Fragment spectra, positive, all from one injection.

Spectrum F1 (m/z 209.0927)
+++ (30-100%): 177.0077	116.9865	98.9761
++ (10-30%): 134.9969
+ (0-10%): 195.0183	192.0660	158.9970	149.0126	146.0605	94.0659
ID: Tentative composition C10H13N2O3+. Much of the strong signal is not assigned to this ion. It comes off at 123 s.

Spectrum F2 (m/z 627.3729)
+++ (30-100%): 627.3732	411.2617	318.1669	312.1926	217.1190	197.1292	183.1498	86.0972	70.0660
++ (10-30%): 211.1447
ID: Tentatively CCC(C)C(NC(=O)C1CCCN1C(=O)C(N)C(C)C)C(=O)NC(C(=O)N1CCCC1C(=O)NC(C(=O)O)C(C)O)C(C)O or a related isomer (C29H50N6O9, [M+H]+). Likely class: Polypeptides. It comes off at 45 s.
Ranked candidates for C29H50N6O9 [M+H]+: CCC(C)C(NC(=O)C1CCCN1C(=O)C(N)C(C)C)C(=O)NC(C(=O)N1CCCC1C(=O)NC(C(=O)O)C(C)O)C(C)O: 12%; CC(C)CC(NC(=O)C1CCCN1C(=O)C(N)C(C)C)C(=O)NC(C(=O)N1CCCC1C(=O)NC(C(=O)O)C(C)O)C(C)O (in silico): 3%; not listed: 85%
Annotated peaks: 70.0660 = C4H8N+; 86.0972 = C5H12N+; 183.1498 = C10H19N2O+; 197.1292 = C10H17N2O2+; 211.1447 = C11H19N2O2+; 217.1190 = C9H17N2O4+; 312.1926 = C15H26N3O4+; 318.1669 = C13H24N3O6+; 627.3732 = precursor

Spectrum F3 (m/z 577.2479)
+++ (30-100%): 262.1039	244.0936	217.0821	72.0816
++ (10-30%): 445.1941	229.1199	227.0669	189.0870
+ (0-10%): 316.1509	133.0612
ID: Likely formula C22H36N6O12 ([M+H]+, ion C22H37N6O12+). It comes off at 89 s.
Ranked candidates for C22H36N6O12 [M+H]+: CC(C)C(NC(=O)C(CC(=O)O)NC(=O)C(N)C(C)O)C(=O)NC(CCC(=O)O)C(=O)NC(CC(N)=O)C(=O)O (in silico): 10%; not listed: 90%
Annotated peaks: 72.0816 = C4H10N+; 133.0612 = C4H9N2O3+; 189.0870 = C7H13N2O4+; 217.0821 = C8H13N2O5+; 227.0669 = C9H11N2O5+; 244.0936 = C9H14N3O5+; 262.1039 = C9H16N3O6+; 316.1509 = C13H22N3O6+; 445.1941 = C18H29N4O9+ (loss of C4H8N2O3)

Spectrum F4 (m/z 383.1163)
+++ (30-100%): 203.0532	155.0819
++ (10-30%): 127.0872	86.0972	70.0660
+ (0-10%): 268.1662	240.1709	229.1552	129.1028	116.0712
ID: Neutral losses: C6H12O6 to 203.0532. Fragments with one fitting formula: 155.0819 C7H11N2O2+, 127.0872 C6H11N2O+, 116.0712 C5H10NO2+, 86.0972 C5H12N+. It comes off at 46 s.

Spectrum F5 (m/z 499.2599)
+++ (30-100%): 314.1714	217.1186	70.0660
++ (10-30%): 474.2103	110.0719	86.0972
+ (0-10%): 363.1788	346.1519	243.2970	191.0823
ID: Fragments with one fitting formula: 110.0719 C5H8N3+, 86.0972 C5H12N+. Possible markers: 110.0719 (histidine immonium), 86.0972 (leucine or isoleucine immonium). It comes off at 53 s.

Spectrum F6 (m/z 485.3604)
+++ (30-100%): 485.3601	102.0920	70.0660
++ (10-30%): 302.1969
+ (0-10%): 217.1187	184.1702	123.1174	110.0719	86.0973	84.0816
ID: [M+H]+ of C26H48N2O6; best candidate, uncertain: CC1(C)CC(OC(=O)CCC(=O)OC2CC(C)(C)N(CCO)C(C)(C)C2)CC(C)(C)N1CCO. It comes off at 46 s.
Ranked candidates for C26H48N2O6 [M+H]+: CC1(C)CC(OC(=O)CCC(=O)OC2CC(C)(C)N(CCO)C(C)(C)C2)CC(C)(C)N1CCO: 69%; CCON1C(C)(C)CC(OC(=O)CCC(=O)OC2CC(C)(C)N(OCC)C(C)(C)C2)CC1(C)C: 4%; not listed: 27%
Annotated peaks: 70.0660 = C4H8N+; 84.0816 = C5H10N+; 86.0973 = C5H12N+; 102.0920 = C5H12NO+; 123.1174 = C9H15+; 184.1702 = C11H22NO+; 217.1187 = C9H17N2O4+; 302.1969 = C15H28NO5+ (loss of C11H21NO); 485.3601 = precursor

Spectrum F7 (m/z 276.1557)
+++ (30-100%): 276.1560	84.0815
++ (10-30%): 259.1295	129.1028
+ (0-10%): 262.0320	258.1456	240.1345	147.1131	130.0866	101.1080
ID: Tentatively lysylglutamic acid, NCCCCC(N)C(=O)NC(CCC(=O)O)C(=O)O or a related isomer (C11H21N3O5, [M+H]+). Likely class: Carboxylic acids and derivatives. It comes off at 39 s.
Ranked candidates for C11H21N3O5 [M+H]+: lysylglutamic acid, NCCCCC(N)C(=O)NC(CCC(=O)O)C(=O)O: 52%; gamma-Glutamyllysine, NCCCCC(NC(=O)CCC(N)C(=O)O)C(=O)O: 3%; not listed: 45%
Annotated peaks: 84.0815 = C5H10N+ (loss of C6H12N2O5); 101.1080 = C5H13N2+ (loss of C6H9NO5); 129.1028 = C6H13N2O+ (loss of C5H9NO4); 147.1131 = C6H15N2O2+ (loss of C5H7NO3); 258.1456 = C11H20N3O4+ (loss of H2O); 259.1295 = C11H19N2O5+ (loss of NH3); 276.1560 = precursor

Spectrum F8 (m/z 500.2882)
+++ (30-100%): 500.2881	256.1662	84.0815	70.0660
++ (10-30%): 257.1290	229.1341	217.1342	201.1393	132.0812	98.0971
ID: Tentative composition C26H38N5O5+. It comes off at 47 s.
Annotated peaks: 70.0660 = C4H8N+; 84.0815 = C5H10N+; 98.0971 = C6H12N+; 132.0812 = C9H10N+; 201.1393 = C13H17N2+; 217.1342 = C13H17N2O+; 229.1341 = C14H17N2O+; 256.1662 = C12H22N3O3+; 257.1290 = C15H17N2O2+; 500.2881 = precursor

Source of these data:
Source: Bacillus simplex
Mass spectrometer: Q Exactive
Preparation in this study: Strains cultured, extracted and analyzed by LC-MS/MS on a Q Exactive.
This injection: strain: TAGEM15-70-B13
Project: Tiny Earth JGI strains Batch 1
Keywords: Tiny Earth, JGI, Antibiotic Discovery
MassIVE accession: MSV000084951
